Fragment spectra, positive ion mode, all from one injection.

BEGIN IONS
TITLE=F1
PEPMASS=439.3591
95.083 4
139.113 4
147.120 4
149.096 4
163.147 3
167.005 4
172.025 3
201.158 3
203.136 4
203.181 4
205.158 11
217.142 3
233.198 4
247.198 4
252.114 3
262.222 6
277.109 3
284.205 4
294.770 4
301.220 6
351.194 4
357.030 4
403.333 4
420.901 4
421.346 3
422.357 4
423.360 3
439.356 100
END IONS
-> Ion formula probably C30H47O2+. Observed at 11.1 min.

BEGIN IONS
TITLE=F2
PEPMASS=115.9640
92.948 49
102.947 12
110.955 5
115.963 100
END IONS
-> Reads as inorganic or metal-containing ion. Observed at 10.9 min.

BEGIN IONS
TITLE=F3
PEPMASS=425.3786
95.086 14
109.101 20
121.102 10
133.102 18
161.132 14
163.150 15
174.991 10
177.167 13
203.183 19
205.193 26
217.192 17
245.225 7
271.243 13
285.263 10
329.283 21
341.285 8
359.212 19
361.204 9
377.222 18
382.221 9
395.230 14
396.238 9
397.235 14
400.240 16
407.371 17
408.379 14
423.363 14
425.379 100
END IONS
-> Composition C30H49O+; not identified further. Observed at 11.1 min.

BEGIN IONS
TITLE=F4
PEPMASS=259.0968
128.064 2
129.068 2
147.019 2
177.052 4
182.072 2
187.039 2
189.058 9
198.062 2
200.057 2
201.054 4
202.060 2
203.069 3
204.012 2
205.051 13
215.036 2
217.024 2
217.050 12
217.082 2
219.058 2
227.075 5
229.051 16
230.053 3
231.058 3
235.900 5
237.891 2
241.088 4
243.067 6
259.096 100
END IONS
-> Tentatively Ptaeroxylin, CC1=CCc2c(cc3oc(C)cc(=O)c3c2O)OC1 or a related isomer (C15H14O4, [M+H]+). Observed at 10.9 min.

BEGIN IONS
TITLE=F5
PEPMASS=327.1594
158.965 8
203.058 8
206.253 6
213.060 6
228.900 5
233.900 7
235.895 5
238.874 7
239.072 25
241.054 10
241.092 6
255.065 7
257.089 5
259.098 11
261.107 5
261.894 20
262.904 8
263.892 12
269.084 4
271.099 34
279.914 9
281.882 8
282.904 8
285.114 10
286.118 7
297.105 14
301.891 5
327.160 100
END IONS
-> Ion formula probably C20H23O4+. Observed at 10.9 min.

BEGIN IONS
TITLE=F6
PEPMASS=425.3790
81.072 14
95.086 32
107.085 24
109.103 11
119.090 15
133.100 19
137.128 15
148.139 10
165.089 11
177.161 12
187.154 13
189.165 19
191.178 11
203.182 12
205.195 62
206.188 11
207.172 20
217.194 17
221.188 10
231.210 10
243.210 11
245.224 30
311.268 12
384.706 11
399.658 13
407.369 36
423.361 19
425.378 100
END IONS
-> Composition C30H49O+; not identified further. Observed at 10.9 min.

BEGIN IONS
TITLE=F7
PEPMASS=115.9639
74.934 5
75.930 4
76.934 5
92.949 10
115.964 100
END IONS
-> Reads as inorganic or metal-containing ion. A better scan would help confirm this. Observed at 10.7 min.

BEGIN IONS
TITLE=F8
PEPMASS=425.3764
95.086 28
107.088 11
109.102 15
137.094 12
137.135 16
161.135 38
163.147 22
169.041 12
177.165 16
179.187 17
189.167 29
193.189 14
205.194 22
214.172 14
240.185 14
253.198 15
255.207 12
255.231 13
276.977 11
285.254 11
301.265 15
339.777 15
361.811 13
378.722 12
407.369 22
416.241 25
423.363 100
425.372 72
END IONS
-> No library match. Formula: undetermined. Fragments with one fitting formula: 109.102 C8H13+, 95.086 C7H11+. Observed at 11.0 min.

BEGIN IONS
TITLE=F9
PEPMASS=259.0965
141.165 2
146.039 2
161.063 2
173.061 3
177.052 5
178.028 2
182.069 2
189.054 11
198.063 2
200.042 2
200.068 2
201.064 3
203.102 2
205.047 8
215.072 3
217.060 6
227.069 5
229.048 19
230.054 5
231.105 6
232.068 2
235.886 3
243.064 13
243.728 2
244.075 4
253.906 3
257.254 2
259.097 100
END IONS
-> Composition C15H15O4+; not identified further. Observed at 10.9 min.

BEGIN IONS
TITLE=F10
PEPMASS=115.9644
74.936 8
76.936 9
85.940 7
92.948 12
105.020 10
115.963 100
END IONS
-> Reads as inorganic or metal-containing ion. A better scan would help confirm this. Observed at 10.7 min.

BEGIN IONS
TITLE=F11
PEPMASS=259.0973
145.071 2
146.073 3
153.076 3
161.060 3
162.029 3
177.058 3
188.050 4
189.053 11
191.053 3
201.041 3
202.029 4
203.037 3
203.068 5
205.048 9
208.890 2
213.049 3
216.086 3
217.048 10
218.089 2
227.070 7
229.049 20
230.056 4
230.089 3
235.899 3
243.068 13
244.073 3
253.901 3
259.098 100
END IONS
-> Ion C15H15O4+, likely [M+H]+ of C15H14O4; structure open. Observed at 10.9 min.

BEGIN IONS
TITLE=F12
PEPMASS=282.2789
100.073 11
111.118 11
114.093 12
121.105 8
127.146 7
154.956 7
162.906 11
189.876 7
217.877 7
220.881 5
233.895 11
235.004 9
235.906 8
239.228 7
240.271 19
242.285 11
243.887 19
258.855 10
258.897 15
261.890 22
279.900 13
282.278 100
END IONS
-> Ion formula probably C18H36NO+. Observed at 11.0 min.

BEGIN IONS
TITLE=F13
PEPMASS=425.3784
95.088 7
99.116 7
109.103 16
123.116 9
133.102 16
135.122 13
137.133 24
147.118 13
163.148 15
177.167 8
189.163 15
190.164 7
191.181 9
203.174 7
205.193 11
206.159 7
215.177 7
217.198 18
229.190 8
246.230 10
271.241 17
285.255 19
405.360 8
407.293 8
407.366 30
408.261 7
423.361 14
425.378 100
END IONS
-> Composition C30H49O+; not identified further. Observed at 11.0 min.

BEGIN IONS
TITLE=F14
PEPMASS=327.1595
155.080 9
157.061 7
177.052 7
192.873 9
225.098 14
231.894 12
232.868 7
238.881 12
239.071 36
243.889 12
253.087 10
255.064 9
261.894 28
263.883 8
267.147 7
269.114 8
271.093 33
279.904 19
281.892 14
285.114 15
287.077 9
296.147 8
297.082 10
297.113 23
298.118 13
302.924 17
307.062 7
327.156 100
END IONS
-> Ion formula probably C20H23O4+. Observed at 10.9 min.

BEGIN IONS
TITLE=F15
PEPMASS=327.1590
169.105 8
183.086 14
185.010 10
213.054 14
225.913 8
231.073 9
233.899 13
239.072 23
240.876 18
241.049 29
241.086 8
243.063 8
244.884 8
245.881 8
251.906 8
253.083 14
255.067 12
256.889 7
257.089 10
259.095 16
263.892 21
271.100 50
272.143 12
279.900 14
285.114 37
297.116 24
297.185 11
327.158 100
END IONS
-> Ion formula probably C20H23O4+. Observed at 10.8 min.

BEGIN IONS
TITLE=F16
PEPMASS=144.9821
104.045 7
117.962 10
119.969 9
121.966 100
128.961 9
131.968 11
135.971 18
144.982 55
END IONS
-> Ion formula probably C5H2N2NaS+. A better scan would help confirm this. Some main peaks are unassigned, so the spectrum may be mixed. Observed at 11.1 min.

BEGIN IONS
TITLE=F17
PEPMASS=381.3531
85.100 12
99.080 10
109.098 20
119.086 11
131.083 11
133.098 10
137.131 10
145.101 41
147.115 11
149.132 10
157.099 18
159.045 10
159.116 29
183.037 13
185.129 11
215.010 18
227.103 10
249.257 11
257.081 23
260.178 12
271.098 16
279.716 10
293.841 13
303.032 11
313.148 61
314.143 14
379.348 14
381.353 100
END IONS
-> Ion formula probably C28H45+. A better scan would help confirm this. Some main peaks are unassigned, so the spectrum may be mixed. Observed at 10.9 min.

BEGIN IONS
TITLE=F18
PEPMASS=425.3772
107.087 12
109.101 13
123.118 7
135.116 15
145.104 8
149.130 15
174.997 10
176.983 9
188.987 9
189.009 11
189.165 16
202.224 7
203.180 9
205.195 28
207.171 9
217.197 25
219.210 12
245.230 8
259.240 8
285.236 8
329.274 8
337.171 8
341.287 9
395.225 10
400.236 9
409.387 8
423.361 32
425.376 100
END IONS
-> Composition C30H49O+; not identified further. Observed at 11.1 min.

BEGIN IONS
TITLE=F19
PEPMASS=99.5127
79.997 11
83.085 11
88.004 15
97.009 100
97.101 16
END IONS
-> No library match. Formula: undetermined. Observed at 11.0 min.

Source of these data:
Organism: Citrus sinensis
MS platform: maXis 4G
Study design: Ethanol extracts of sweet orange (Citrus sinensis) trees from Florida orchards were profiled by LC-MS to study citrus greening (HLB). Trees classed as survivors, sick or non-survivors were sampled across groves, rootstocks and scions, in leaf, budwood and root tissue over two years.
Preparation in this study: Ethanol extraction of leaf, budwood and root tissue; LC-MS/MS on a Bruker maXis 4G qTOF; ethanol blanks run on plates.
Setting: orchard grove
Genotype: rootstock Swingle
Disease rating: 4
Health: Sick
Strain: Valencia scion
Extract: ethanol
Material: Leaf
Title: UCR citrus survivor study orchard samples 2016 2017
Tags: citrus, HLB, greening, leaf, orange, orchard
